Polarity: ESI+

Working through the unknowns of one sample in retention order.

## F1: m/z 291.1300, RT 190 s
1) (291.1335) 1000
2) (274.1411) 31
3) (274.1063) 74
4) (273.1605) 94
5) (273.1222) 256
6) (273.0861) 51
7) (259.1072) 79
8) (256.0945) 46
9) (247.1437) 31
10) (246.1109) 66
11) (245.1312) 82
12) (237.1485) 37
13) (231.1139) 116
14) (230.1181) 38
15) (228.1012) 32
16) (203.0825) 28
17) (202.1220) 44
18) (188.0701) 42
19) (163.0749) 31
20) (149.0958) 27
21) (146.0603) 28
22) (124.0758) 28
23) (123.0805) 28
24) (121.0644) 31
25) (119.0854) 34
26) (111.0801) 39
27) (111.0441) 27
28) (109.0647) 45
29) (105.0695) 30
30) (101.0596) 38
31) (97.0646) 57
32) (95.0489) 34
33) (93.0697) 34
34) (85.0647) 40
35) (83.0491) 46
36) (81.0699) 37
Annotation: By mass alone: 149.0958 C10H13O+, 124.0758 C7H10NO+, 123.0805 C8H11O+, 121.0644 C8H9O+, 119.0854 C9H11+, 111.0801 C7H11O+, 111.0441 C6H7O2+, 109.0647 C7H9O+, 105.0695 C8H9+, 101.0596 C5H9O2+, 97.0646 C6H9O+, 95.0489 C6H7O+, 93.0697 C7H9+, 85.0647 C5H9O+, 83.0491 C5H7O+, 81.0699 C6H9+. Formula: undetermined. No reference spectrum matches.

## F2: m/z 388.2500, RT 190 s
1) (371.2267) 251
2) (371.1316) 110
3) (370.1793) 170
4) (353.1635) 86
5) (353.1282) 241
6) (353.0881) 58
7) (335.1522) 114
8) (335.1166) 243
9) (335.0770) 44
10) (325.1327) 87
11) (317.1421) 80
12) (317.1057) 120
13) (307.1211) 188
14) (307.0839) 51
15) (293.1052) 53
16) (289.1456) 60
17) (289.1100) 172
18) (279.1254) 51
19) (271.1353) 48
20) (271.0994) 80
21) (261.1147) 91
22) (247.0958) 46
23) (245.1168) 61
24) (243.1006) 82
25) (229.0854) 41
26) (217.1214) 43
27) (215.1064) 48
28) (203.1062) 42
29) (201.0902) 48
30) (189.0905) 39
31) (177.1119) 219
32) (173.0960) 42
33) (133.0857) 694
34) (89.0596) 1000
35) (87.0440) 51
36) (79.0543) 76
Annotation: By mass alone: 133.0857 C6H13O3+, 89.0596 C4H9O2+, 87.0440 C4H7O2+, 79.0543 C6H7+. Often a marker: 133.0857 (polyethylene glycol unit), 89.0596 (polyethylene glycol unit); isomers are possible. Candidate ion formulas, none certain: C20H38NO4S+ (35% of fragment height). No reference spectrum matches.

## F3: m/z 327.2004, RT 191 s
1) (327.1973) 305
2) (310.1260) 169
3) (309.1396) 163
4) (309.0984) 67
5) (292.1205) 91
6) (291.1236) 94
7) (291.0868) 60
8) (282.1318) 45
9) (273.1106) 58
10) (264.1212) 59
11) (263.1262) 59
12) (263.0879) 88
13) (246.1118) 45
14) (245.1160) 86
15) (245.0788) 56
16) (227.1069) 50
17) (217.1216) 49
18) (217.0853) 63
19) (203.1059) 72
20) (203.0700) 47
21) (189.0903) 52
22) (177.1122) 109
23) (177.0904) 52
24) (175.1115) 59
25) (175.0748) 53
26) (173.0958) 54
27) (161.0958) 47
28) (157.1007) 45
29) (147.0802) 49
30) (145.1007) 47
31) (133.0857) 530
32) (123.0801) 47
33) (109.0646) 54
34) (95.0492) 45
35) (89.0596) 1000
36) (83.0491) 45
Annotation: Tentatively heptaethylene glycol, OCCOCCOCCOCCOCCOCCOCCO or a related isomer (C14H30O8, [M+H]+). Confidence 0.68.
Annotated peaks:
- 327.1973: C14H31O8+ precursor
- 177.1122: C8H17O4+ (C6H14O4 lost)
- 177.0904: C11H13O2+ (C3H18O6 lost)
- 175.1115: C12H15O+ (C2H16O7 lost)
- 175.0748: C11H11O2+ (C3H20O6 lost)
- 173.0958: C12H13O+ (C2H18O7 lost)
- 161.0958: C11H13O+ (C3H18O7 lost)
- 157.1007: C12H13+ (C2H18O8 lost)
- 147.0802: C10H11O+ (C4H20O7 lost)
- 145.1007: C11H13+ (C3H18O8 lost)
- 133.0857: C6H13O3+ (C8H18O5 lost)
- 123.0801: C8H11O+
- 109.0646: C7H9O+
- 95.0492: C6H7O+
- 89.0596: C4H9O2+
- 83.0491: C5H7O+
Candidates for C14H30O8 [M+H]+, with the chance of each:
- heptaethylene glycol, OCCOCCOCCOCCOCCOCCOCCO 0.14
- none of these 0.86

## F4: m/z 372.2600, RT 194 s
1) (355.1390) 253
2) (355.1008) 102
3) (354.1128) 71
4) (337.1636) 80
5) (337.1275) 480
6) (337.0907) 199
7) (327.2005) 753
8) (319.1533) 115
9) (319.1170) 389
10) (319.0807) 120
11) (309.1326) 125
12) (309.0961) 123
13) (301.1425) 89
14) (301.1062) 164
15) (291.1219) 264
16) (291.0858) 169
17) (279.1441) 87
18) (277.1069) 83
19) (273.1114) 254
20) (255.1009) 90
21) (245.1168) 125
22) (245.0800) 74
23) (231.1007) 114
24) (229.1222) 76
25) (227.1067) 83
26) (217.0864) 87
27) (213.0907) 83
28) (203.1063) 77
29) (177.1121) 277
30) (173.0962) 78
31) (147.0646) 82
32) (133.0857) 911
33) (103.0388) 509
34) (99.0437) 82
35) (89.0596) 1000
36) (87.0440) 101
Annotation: Ion C16H38NO8+, likely [M+NH4]+ of C16H34O8; structure open. This scan alone may not settle the call. Confidence 0.83.
Annotated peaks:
- 327.2005: C14H31O8+ (C2H7N lost)
- 203.1063: C13H15O2+ (C3H23NO6 lost)
- 177.1121: C8H17O4+ (C8H21NO4 lost)
- 173.0962: C12H13O+ (C4H25NO7 lost)
- 147.0646: C6H11O4+
- 133.0857: C6H13O3+
- 103.0388: C4H7O3+
- 99.0437: C5H7O2+
- 89.0596: C4H9O2+
- 87.0440: C4H7O2+

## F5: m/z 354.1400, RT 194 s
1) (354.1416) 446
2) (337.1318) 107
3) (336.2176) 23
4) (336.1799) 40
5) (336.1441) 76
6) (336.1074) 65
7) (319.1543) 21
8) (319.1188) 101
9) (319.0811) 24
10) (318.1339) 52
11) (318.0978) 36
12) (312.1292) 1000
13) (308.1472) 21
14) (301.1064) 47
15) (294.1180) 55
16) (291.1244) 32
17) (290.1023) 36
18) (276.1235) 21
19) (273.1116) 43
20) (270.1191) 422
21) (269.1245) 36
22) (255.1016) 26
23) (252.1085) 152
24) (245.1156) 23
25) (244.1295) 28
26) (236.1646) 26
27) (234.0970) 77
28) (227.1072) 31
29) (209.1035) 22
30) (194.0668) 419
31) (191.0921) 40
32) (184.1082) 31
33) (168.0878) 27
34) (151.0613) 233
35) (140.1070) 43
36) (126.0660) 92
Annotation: Tentative composition C14H20N5O6+. Confidence 0.53.
Annotated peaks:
- 354.1416: C14H20N5O6+ precursor
- 312.1292: C12H18N5O5+ (C2H2O lost)
- 294.1180: C12H16N5O4+ (C2H4O2 lost)
- 270.1191: C10H16N5O4+ (C4H4O2 lost)
- 252.1085: C10H14N5O3+ (C4H6O3 lost)
- 234.0970: C9H16NO6+ (C5H4N4 lost)
- 194.0668: C7H8N5O2+ (C7H12O4 lost)
- 151.0613: C6H7N4O+
- 140.1070: C8H14NO+
- 126.0660: C5H8N3O+

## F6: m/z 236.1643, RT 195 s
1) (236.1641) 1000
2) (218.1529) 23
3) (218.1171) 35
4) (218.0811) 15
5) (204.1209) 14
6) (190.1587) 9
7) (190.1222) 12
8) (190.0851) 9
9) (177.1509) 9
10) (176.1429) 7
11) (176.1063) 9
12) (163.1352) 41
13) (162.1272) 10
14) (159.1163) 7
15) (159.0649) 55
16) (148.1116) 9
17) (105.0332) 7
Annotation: Tentative composition C14H22NO2+. Confidence 0.80.
Annotated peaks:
- 236.1641: C14H22NO2+ precursor
- 218.1529: C14H20NO+ (H2O lost)
- 190.1587: C13H20N+ (CH2O2 lost)
- 190.1222: C12H16NO+ (C2H6O lost)
- 177.1509: C12H19N+•
- 176.1429: C12H18N+ (C2H4O2 lost)
- 176.1063: C11H14NO+ (C3H8O lost)
- 163.1352: C11H17N+•
- 162.1272: C11H16N+ (C3H6O2 lost)
- 159.1163: C12H15+ (C2H7NO2 lost)
- 148.1116: C10H14N+ (C4H8O2 lost)
- 105.0332: C7H5O+ (C7H17NO lost)

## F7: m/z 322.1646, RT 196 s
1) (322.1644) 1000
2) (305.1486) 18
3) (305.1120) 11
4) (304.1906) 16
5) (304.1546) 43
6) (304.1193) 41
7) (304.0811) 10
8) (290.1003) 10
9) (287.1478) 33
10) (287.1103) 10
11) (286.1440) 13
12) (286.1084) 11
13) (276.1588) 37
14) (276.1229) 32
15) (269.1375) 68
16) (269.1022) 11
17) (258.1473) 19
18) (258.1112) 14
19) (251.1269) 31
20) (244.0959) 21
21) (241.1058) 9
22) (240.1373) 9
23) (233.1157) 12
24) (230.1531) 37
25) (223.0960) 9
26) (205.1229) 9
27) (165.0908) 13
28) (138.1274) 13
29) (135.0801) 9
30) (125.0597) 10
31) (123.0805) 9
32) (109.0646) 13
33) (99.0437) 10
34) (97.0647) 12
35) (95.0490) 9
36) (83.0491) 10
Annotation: Ion C17H24NO5+, likely [M+H]+ of C17H23NO5; structure open. Confidence 0.89.
Annotated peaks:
- 322.1644: C17H24NO5+ precursor
- 304.1546: C17H22NO4+ (H2O lost)
- 286.1440: C17H20NO3+ (2 H2O lost)
- 276.1588: C16H22NO3+ (CH2O2 lost)
- 276.1229: C15H18NO4+ (C2H6O lost)
- 269.1375: C14H21O5+ (C3H3N lost)
- 258.1112: C15H16NO3+ (C2H8O2 lost)
- 251.1269: C14H19O4+ (C3H5NO lost)
- 244.0959: C14H14NO3+ (C3H10O2 lost)
- 241.1058: C12H17O5+ (C5H7N lost)
- 240.1373: C16H18NO+ (CH6O4 lost)
- 230.1531: C15H20NO+ (C2H4O4 lost)
- 223.0960: C12H15O4+ (C5H9NO lost)
- 205.1229: C13H17O2+ (C4H7NO3 lost)
- 165.0908: C10H13O2+ (C7H11NO3 lost)
- 138.1274: C9H16N+ (C8H8O5 lost)
- 135.0801: C9H11O+ (C8H13NO4 lost)
- 125.0597: C7H9O2+ (C10H15NO3 lost)
- 123.0805: C8H11O+ (C9H13NO4 lost)
- 109.0646: C7H9O+
- 99.0437: C5H7O2+
- 97.0647: C6H9O+
- 95.0490: C6H7O+
- 83.0491: C5H7O+

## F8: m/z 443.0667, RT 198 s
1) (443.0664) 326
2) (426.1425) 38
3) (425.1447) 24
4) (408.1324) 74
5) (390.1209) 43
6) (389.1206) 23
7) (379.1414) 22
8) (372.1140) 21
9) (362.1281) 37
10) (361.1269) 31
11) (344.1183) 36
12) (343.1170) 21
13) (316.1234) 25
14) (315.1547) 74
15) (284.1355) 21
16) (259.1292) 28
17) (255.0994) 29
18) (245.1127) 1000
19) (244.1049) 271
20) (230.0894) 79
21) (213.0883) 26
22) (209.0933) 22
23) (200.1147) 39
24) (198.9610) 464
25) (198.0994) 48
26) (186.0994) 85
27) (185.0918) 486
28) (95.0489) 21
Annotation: Candidate ion formulas, none certain: C18H20ClN2O7S+ (76% of fragment height). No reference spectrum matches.

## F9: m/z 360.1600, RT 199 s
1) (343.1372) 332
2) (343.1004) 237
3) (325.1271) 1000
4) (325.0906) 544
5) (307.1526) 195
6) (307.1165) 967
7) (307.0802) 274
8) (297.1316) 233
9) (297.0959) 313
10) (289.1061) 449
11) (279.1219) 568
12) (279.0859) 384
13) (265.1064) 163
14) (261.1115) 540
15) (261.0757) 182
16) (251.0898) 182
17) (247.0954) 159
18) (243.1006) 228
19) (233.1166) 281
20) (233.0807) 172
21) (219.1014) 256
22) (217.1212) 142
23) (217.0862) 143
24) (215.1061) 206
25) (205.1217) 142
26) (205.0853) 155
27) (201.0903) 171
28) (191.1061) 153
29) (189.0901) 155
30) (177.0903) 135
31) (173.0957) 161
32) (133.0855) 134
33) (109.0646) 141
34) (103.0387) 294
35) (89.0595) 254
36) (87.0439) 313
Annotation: By mass alone: 133.0855 C6H13O3+, 109.0646 C7H9O+, 103.0387 C4H7O3+, 89.0595 C4H9O2+, 87.0439 C4H7O2+. Often a marker: 89.0595 (polyethylene glycol unit); isomers are possible. Formula: undetermined. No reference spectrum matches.

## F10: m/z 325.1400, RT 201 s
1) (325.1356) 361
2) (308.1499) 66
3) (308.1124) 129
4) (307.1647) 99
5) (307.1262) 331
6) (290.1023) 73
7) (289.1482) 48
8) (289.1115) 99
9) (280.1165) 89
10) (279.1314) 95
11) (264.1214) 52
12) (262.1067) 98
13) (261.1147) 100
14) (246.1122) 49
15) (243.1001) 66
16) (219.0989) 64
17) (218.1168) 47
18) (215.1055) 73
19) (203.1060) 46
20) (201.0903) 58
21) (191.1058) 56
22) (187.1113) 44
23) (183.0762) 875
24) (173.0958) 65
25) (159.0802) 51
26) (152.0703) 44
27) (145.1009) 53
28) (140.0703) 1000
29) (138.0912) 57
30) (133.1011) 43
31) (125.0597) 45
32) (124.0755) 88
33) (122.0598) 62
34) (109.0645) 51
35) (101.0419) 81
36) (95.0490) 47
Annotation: Composition C15H21N2O6+; not identified further. This scan alone may not settle the call. Confidence 0.90.
Annotated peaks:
- 325.1356: C15H21N2O6+ precursor
- 308.1124: C15H18NO6+ (NH3 lost)
- 290.1023: C15H16NO5+ (H2O + NH3 lost)
- 280.1165: C14H18NO5+ (CH3NO lost)
- 262.1067: C14H16NO4+ (CH5NO2 lost)
- 246.1122: C14H16NO3+ (CH5NO3 lost)
- 218.1168: C13H16NO2+ (C2H5NO4 lost)
- 215.1055: C14H15O2+ (CH6N2O4 lost)
- 203.1060: C13H15O2+ (C2H6N2O4 lost)
- 201.0903: C13H13O2+ (C2H8N2O4 lost)
- 191.1058: C12H15O2+ (C3H6N2O4 lost)
- 187.1113: C13H15O+ (C2H6N2O5 lost)
- 183.0762: C8H11N2O3+ (C7H10O3 lost)
- 173.0958: C12H13O+ (C3H8N2O5 lost)
- 159.0802: C11H11O+ (C4H10N2O5 lost)
- 152.0703: C8H10NO2+ (C7H11NO4 lost)
- 145.1009: C11H13+ (C4H8N2O6 lost)
- 140.0703: C7H10NO2+ (C8H11NO4 lost)
- 138.0912: C8H12NO+ (C7H9NO5 lost)
- 133.1011: C10H13+ (C5H8N2O6 lost)
- 125.0597: C7H9O2+
- 124.0755: C7H10NO+
- 122.0598: C7H8NO+
- 109.0645: C7H9O+
- 95.0490: C6H7O+

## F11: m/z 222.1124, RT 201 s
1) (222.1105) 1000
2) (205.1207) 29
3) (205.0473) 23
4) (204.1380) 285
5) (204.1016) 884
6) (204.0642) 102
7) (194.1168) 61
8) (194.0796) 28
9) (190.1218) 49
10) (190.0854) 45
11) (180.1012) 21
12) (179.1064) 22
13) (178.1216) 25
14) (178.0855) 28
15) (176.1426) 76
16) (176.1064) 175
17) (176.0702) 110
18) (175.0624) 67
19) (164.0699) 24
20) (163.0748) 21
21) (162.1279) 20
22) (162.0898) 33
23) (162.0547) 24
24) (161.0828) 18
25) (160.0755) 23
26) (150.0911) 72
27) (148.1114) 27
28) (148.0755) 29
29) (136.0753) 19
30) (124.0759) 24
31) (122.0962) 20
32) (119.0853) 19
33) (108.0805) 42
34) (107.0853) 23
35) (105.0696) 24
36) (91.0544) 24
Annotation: Neutral losses: H2O to 204.1016, CH2O2 to 176.1064, C2H6O to 176.0702. By mass alone: 150.0911 C9H12NO+. Formula: undetermined. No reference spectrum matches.

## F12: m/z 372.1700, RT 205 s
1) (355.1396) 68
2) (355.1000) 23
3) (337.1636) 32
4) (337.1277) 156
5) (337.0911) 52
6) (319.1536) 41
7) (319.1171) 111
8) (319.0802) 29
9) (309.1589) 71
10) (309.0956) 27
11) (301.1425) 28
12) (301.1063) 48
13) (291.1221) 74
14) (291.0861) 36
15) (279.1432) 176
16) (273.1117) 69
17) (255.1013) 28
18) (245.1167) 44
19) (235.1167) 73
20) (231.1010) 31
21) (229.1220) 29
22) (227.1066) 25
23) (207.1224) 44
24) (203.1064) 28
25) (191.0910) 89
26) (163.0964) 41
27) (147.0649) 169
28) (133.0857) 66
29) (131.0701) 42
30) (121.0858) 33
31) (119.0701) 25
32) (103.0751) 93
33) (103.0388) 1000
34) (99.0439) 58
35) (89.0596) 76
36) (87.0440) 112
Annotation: Reads as metal adduct ion. This scan alone may not settle the call. Confidence 0.78.

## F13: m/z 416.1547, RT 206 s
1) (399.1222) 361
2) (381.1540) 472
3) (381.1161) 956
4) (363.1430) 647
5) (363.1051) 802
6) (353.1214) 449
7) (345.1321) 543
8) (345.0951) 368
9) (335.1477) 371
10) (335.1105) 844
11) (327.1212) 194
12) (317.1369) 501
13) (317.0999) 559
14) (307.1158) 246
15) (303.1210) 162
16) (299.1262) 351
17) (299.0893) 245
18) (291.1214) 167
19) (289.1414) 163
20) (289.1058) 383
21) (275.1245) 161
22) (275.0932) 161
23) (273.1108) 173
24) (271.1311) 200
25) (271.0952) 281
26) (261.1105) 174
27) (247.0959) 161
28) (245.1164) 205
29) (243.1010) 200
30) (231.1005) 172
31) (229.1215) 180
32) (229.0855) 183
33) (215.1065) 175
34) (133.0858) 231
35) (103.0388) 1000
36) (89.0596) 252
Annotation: Ion C18H26NO10+, likely [M+NH4]+ of C18H22O10; structure open.

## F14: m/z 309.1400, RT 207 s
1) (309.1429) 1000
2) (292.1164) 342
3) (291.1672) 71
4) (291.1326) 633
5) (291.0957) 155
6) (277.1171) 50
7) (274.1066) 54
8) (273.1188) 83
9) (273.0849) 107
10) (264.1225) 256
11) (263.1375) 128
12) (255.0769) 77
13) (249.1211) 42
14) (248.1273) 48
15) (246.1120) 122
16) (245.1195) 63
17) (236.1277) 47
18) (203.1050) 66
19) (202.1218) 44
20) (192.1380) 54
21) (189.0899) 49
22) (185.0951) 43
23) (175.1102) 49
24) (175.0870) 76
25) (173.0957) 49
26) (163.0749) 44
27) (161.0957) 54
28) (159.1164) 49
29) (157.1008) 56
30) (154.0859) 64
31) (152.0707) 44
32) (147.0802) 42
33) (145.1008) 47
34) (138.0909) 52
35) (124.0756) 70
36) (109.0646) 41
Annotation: Likely calcium adduct ion: CaC10H27N3O3S+. Confidence 0.53.

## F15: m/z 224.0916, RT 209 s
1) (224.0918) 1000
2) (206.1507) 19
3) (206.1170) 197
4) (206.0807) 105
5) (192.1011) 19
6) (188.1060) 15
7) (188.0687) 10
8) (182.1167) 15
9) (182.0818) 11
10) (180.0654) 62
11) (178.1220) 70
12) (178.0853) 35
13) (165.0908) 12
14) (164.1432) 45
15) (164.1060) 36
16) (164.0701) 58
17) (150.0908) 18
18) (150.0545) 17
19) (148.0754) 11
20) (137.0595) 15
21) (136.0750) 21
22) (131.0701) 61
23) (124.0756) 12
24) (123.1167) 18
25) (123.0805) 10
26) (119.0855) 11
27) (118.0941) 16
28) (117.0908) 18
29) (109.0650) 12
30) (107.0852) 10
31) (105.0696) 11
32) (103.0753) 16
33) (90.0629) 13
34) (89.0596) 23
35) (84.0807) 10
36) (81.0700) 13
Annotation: Ion C11H14NO4+, likely [M+H]+ of C11H13NO4; structure open. This scan alone may not settle the call. Confidence 0.73.
Annotated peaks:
- 224.0918: C11H14NO4+ precursor
- 206.0807: C11H12NO3+ (H2O lost)
- 182.0818: C9H12NO3+ (C2H2O lost)
- 180.0654: C9H10NO3+ (C2H4O lost)
- 178.0853: C10H12NO2+ (CH2O2 lost)
- 165.0908: C10H13O2+ (CHNO2 lost)
- 164.0701: C9H10NO2+ (C2H4O2 lost)
- 150.0908: C9H12NO+ (C2H2O3 lost)
- 150.0545: C8H8NO2+ (C3H6O2 lost)
- 148.0754: C9H10NO+ (C2H4O3 lost)
- 137.0595: C8H9O2+ (C3H5NO2 lost)
- 136.0750: C8H10NO+ (C3H4O3 lost)
- 131.0701: C6H11O3+ (C5H3NO lost)
- 124.0756: C7H10NO+ (C4H4O3 lost)
- 123.0805: C8H11O+ (C3H3NO3 lost)
- 119.0855: C9H11+ (C2H3NO4 lost)
- 109.0650: C7H9O+ (C4H5NO3 lost)
- 107.0852: C8H11+ (C3H3NO4 lost)
- 105.0696: C8H9+ (C3H5NO4 lost)
- 103.0753: C5H11O2+ (C6H3NO2 lost)
- 89.0596: C4H9O2+ (C7H5NO2 lost)
- 84.0807: C5H10N+ (C6H4O4 lost)
- 81.0700: C6H9+ (C5H5NO4 lost)

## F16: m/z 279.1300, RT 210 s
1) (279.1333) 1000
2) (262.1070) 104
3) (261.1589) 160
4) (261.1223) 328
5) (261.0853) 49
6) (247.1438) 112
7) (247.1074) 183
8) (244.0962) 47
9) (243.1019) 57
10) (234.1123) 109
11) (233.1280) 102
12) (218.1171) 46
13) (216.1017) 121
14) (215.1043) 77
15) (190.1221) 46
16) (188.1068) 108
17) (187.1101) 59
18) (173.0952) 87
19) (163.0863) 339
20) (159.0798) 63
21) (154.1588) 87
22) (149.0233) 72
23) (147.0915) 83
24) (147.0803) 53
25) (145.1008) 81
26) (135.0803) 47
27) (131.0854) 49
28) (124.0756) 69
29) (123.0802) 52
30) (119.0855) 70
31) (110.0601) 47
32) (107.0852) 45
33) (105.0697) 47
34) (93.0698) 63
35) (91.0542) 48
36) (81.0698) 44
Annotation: By mass alone: 154.1588 C10H20N+, 135.0803 C9H11O+, 124.0756 C7H10NO+, 123.0802 C8H11O+, 119.0855 C9H11+, 110.0601 C6H8NO+, 107.0852 C8H11+, 105.0697 C8H9+, 93.0698 C7H9+, 91.0542 C7H7+, 81.0698 C6H9+. Formula: undetermined. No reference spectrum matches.
